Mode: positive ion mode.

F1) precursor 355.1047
111.0151 83
111.0464 80
112.0153 87
117.0346 284
125.9692 89
135.0445 427 C8H7O2+
145.0305 164
146.9767 83
147.9798 87
163.0026 83
163.0396 999 C9H7O3+ loss of C7H12O6
163.0687 127
164.0411 87
166.0892 81
183.9726 84
188.9897 80
219.9787 78
230.9597 81
239.9787 90
259.9874 78
293.9930 90
308.9830 84
Assignment: Tentatively Chlorogenic Acid, O=C(C=Cc1ccc(O)c(O)c1)OC1CC(O)(C(=O)O)CC(O)C1O or a related isomer (C16H18O9, [M+H]+). tR 2.1 min.
Chance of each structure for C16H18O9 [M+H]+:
Chlorogenic Acid, O=C(C=Cc1ccc(O)c(O)c1)OC1CC(O)(C(=O)O)CC(O)C1O, p=26%
O=COC1(O)CC(O)C(O)C(OC(=O)C=Cc2ccc(O)c(O)c2)C1, p=5%
something else, p=69%

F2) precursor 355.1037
109.0274 53
117.0339 139 C8H5O+
135.0445 175 C8H7O2+
141.8797 54
145.0265 188
145.0550 57
163.0385 999 C9H7O3+ loss of C7H12O6
164.0396 81
169.9586 48
189.0031 55 C6H5O7+ loss of C10H14O2
191.7740 59
205.9994 52
210.9796 58
216.9710 53
224.9586 59
227.9897 47
235.0150 49
243.0024 48
276.9223 53
294.9591 54
324.9908 62
330.9740 84
Assignment: Ion C16H19O9+, likely [M+H]+ of C16H18O9; structure open. Class: Cinnamic acids and derivatives. tR 2.4 min.
Chance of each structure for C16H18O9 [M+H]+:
Chlorogenic Acid, O=C(C=Cc1ccc(O)c(O)c1)OC1CC(O)(C(=O)O)CC(O)C1O, p=7%
O=C(C=Cc1ccc(O)c(O)c1)OC1CC(O)CC(O)(C(=O)O)C1O, p=5%
O=C(C=Cc1ccc(O)c(O)c1)OC1CC(O)C(C(=O)O)C(O)C1O, p=4%
something else, p=84%

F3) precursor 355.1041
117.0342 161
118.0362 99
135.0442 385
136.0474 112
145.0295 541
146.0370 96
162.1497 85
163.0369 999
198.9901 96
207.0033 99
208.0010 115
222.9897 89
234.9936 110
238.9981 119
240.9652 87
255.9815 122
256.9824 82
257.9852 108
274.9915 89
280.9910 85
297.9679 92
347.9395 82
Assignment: Composition C16H19O9+; not identified further. Some main peaks are unassigned, so the spectrum may be mixed. tR 2.6 min.

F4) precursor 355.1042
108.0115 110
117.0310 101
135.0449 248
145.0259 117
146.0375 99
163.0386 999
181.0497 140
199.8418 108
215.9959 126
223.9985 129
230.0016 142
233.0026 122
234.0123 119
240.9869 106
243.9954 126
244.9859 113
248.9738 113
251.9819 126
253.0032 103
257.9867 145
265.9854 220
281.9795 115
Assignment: Tentatively Chlorogenic Acid, O=C(C=Cc1ccc(O)c(O)c1)OC1CC(O)(C(=O)O)CC(O)C1O or a related isomer (C16H18O9, [M+H]+). Some main peaks are unassigned, so the spectrum may be mixed. tR 2.7 min.

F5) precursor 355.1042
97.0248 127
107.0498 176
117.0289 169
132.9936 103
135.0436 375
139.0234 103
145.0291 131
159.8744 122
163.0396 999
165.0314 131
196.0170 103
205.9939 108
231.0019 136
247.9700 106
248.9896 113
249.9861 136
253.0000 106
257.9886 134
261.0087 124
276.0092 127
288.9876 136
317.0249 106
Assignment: Tentatively Chlorogenic Acid, O=C(C=Cc1ccc(O)c(O)c1)OC1CC(O)(C(=O)O)CC(O)C1O or a related isomer (C16H18O9, [M+H]+). Some main peaks are unassigned, so the spectrum may be mixed. tR 2.7 min.

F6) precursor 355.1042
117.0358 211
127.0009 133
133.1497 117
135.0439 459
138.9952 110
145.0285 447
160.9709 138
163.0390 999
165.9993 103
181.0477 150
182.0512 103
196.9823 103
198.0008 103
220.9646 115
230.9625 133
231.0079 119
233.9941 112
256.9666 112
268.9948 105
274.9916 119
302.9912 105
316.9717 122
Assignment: Tentatively Chlorogenic Acid, O=C(C=Cc1ccc(O)c(O)c1)OC1CC(O)(C(=O)O)CC(O)C1O or a related isomer (C16H18O9, [M+H]+). tR 3.0 min.

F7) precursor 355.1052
101.0252 54
107.0250 59
107.0498 70 C7H7O+
117.0351 103
122.1166 52
129.0118 52
135.0461 382
145.0302 224
146.0275 59
163.0394 999 C9H7O3+ loss of C7H12O6
164.0416 64
165.0479 60
177.0154 77
204.8670 78
218.0160 71
236.9872 59
243.9994 53
244.9890 62
258.9997 66
262.0096 55
309.0142 57
309.9981 53
Assignment: Tentatively Chlorogenic Acid, O=C(C=Cc1ccc(O)c(O)c1)OC1CC(O)(C(=O)O)CC(O)C1O or a related isomer (C16H18O9, [M+H]+). tR 3.8 min.
Chance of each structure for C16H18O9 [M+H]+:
Chlorogenic Acid, O=C(C=Cc1ccc(O)c(O)c1)OC1CC(O)(C(=O)O)CC(O)C1O, p=11%
O=COC1(O)CC(O)C(O)C(OC(=O)C=Cc2ccc(O)c(O)c2)C1, p=7%
something else, p=82%

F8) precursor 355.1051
107.0511 50
110.8847 36
117.0338 162 C8H5O+
132.1044 36
135.0447 446 C8H7O2+
135.8617 31
136.0455 46
145.0289 300 C9H5O2+
146.0305 31
163.0389 999 C9H7O3+ loss of C7H12O6
164.0442 63
166.0889 28
169.9793 31
184.9698 29
185.0114 29
192.0689 29
232.0009 29
240.9960 28
244.9745 32
252.9980 32
264.9686 28
323.9581 30
Assignment: Ion C16H19O9+, likely [M+H]+ of C16H18O9; structure open. A better scan would help confirm this. tR 4.0 min.

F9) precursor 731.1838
163.0368 93 C7H8NaO3+
181.0526 93
185.0405 103
186.0246 91
191.0776 101
193.0414 95
215.0500 93
231.0202 120
292.0136 85
309.0355 95
319.0198 83
342.6588 99
374.0660 120
377.0844 999 C16H18NaO9+
378.0881 292
379.0925 85
391.1554 81 C24H23O5+
433.1886 99
473.1448 85 C24H25O10+
507.5419 97
549.1972 101 C27H33O12+ loss of C5H3NaO6
600.9303 93
Assignment: Tentative composition C32H36NaO18+. A better scan would help confirm this. tR 4.0 min.

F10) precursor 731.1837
129.1384 84
145.0215 65
157.0209 79
163.0372 155 C7H8NaO3+
164.0415 73
197.0941 63 C12H14NaO+
215.0490 120
215.9814 65
244.0119 77
284.0555 109
359.0701 61
360.0796 67
373.1809 80 C25H25O3+
376.9661 82
377.0847 999 C16H18NaO9+
378.0904 174
379.0978 82 C25H15O4+
455.0898 63
527.2243 65
587.1247 92 C24H27O17+ loss of C8H9NaO
649.9579 73
675.9379 85
Assignment: Tentative composition C32H36NaO18+. tR 4.1 min.

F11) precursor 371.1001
105.0331 67 C7H5O+
107.0622 81
107.0848 69 C8H11+
117.0343 171 C8H5O+
125.8954 65
135.0434 335 C8H7O2+
136.0478 119
141.0655 84
145.0289 273 C9H5O2+
149.0566 80
151.0142 64
161.0215 73
163.0389 999 C9H7O3+
164.0419 126
185.0323 65
196.1090 68
219.0113 64
237.0117 64
252.0042 65
254.9479 64
255.0188 109
269.9685 81
Assignment: Tentative composition C16H19O10+. tR 4.2 min.

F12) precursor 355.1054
107.0472 34
111.0457 21
117.0341 194 C8H5O+
118.0394 47
135.0447 292 C8H7O2+ from *C=Cc1ccc(O)c(O)c1
136.0496 22
145.0279 209 C9H5O2+
146.0298 35
163.0390 999 C9H7O3+ caffeoyl acylium
164.0426 84
Assignment: Likely Chlorogenic Acid, O=C(C=Cc1ccc(O)c(O)c1)OC1CC(O)(C(=O)O)CC(O)C1O (C16H18O9, [M+H]+). Class: Cinnamic acids and derivatives. tR 4.3 min.
Chance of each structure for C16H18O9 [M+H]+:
Chlorogenic Acid, O=C(C=Cc1ccc(O)c(O)c1)OC1CC(O)(C(=O)O)CC(O)C1O, p=85%
Cryptochlorogenic acid, O=C(C=Cc1ccc(O)c(O)c1)OC1C(O)CC(O)(C(=O)O)CC1O, p=4%
something else, p=11%

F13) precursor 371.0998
99.0426 26
102.8820 22
109.0274 30
117.0338 167 C8H5O+
122.9008 25
123.9910 23
127.0382 45 C6H7O3+
135.0436 348 C8H7O2+
136.0504 31
144.9293 27
145.0288 291 C9H5O2+
146.0336 82
160.9153 22
163.0393 999 C9H7O3+
164.0382 87
165.0441 34
178.0840 28
182.0553 26
196.1060 23
222.0694 24
257.0813 25
305.9777 24
Assignment: Tentative composition C16H19O10+. tR 4.3 min.
Chance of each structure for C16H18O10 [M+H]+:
O=C(C=Cc1ccc(O)c(O)c1)OC1CC(O)(C(=O)O)C(O)C(O)C1O, p=12%
O=C(C=Cc1ccc(O)c(O)c1)OC1C(O)C(O)CC(O)(C(=O)O)C1O (in silico), p=7%
O=C(C=Cc1ccc(O)c(O)c1)OC1(O)CC(O)(C(=O)O)CC(O)C1O, p=3%
O=C(C=Cc1ccc(O)c(O)c1)OC1C(C(=O)O)OC(CO)C(O)C1O, p=3%
something else, p=75%

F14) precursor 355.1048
107.0494 32
117.0338 148 C8H5O+
118.0369 22
135.0448 403 C8H7O2+ from *C=Cc1ccc(O)c(O)c1
136.0468 35
139.0398 20
145.0281 265 C9H5O2+
146.0291 28
163.0397 999 C9H7O3+ caffeoyl acylium
164.0422 102
Assignment: Likely Chlorogenic Acid, O=C(C=Cc1ccc(O)c(O)c1)OC1CC(O)(C(=O)O)CC(O)C1O (C16H18O9, [M+H]+). Class: Cinnamic acids and derivatives. tR 4.3 min.
Chance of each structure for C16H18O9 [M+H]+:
Chlorogenic Acid, O=C(C=Cc1ccc(O)c(O)c1)OC1CC(O)(C(=O)O)CC(O)C1O, p=85%
Cryptochlorogenic acid, O=C(C=Cc1ccc(O)c(O)c1)OC1C(O)CC(O)(C(=O)O)CC1O, p=4%
something else, p=11%

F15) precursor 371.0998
98.9495 27
107.0544 35
109.0253 27
112.9905 32
117.0317 155
118.0395 28
121.9056 31
123.0421 27
127.0390 31
134.9403 33
135.0446 264 C8H7O2+
136.0520 64
144.9592 28
145.0272 237
151.0337 33
154.1535 31
163.0391 999 C9H7O3+
164.0394 179
165.0424 73
175.0691 28
231.0105 27
255.9939 31
Assignment: Tentative composition C16H19O10+. tR 4.3 min.
Chance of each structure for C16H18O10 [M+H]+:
O=C(C=Cc1ccc(O)c(O)c1)OC1CC(O)(C(=O)O)C(O)C(O)C1O, p=12%
O=C(C=Cc1ccc(O)c(O)c1)OC1C(O)C(O)CC(O)(C(=O)O)C1O (in silico), p=7%
O=C(C=Cc1ccc(O)c(O)c1)OC1(O)CC(O)(C(=O)O)CC(O)C1O, p=3%
O=C(C=Cc1ccc(O)c(O)c1)OC1C(C(=O)O)OC(CO)C(O)C1O, p=3%
something else, p=75%

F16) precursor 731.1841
163.0423 120
163.1218 46
165.0441 46
179.0335 50 C9H7O4+
185.0206 57 C9H6NaO3+
197.0434 53
215.0514 105
220.8669 54
296.8422 42
305.0003 40
365.1124 43
367.9320 45
374.2581 39
375.6802 40
377.0842 999 C16H18NaO9+
378.0868 312
379.0879 105
382.0567 45
395.1011 39
411.0481 53
441.2950 50
639.1446 39
Assignment: Tentative composition C32H36NaO18+. tR 4.3 min.

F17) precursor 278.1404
103.0557 79
104.0500 185 C7H6N+ loss of C8H14O4
110.0662 85
110.1002 85
120.0863 97
121.0566 80
128.9868 70
132.0449 121 C8H6NO+ loss of C7H14O3
133.0669 70
135.0492 74
136.0822 97
137.9810 89
139.0389 89 C7H7O3+ loss of C8H13NO
142.0599 73
151.0556 80
163.9948 80
164.0703 999 C9H10NO2+ loss of C6H10O2
165.0726 197
179.0781 86
183.0906 158
187.0245 86
220.1102 71
Assignment: Tentative composition C15H20NO4+. tR 4.9 min.
Chance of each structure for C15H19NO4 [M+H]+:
N-[3-acetyl-4-(oxiran-2-ylmethoxy)phenyl]butanamide, CCCC(=O)Nc1ccc(OCC2CO2)c(C(C)=O)c1, p=14%
something else, p=86%

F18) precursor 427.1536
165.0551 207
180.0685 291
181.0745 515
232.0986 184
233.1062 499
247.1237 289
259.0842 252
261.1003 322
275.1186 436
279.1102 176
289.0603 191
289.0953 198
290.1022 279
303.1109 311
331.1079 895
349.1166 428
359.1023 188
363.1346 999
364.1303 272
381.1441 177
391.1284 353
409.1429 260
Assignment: Reads as metal adduct ion. A better scan would help confirm this. tR 4.9 min.

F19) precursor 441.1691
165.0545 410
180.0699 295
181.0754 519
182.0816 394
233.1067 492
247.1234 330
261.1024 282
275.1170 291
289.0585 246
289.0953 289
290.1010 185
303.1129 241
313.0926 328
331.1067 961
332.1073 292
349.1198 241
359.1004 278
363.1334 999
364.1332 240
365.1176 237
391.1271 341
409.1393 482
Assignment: Likely calcium adduct ion: CaC17H29N4O7+. tR 4.9 min.

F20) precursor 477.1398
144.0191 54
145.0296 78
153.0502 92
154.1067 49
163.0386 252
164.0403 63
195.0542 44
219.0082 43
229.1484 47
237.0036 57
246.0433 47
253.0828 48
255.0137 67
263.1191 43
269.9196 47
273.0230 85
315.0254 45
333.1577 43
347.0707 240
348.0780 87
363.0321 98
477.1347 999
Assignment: Composition C21H26NaO11+; not identified further. This ion alone may not settle the call. tR 5.0 min.

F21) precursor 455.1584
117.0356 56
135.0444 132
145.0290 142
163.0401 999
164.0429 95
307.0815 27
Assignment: Composition C21H27O11+; not identified further. tR 5.0 min.

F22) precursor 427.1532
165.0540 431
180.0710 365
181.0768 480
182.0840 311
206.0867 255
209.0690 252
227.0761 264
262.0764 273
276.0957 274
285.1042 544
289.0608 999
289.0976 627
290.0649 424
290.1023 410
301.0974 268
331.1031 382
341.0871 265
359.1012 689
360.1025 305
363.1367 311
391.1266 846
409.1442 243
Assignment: Reads as metal adduct ion. tR 5.1 min.

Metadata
Source: Psychotria acuminata
Mass spectrometer: impact
Study design: Leaf extracts of several Rubiaceae species (Psychotria, Palicourea, Coussarea) were profiled by LC-MS for metabolite comparison across species. Samples were run at different dilutions with several biological replicates per species.
Preparation in this study: Plant extracts analysed at 10x, 20x or 100x dilution by LC-MS/MS on a Bruker impact QTOF.
Sample metadata: dose: 10x dilution; material: plant extract
Project: Psychotria Plant Extracts
MassIVE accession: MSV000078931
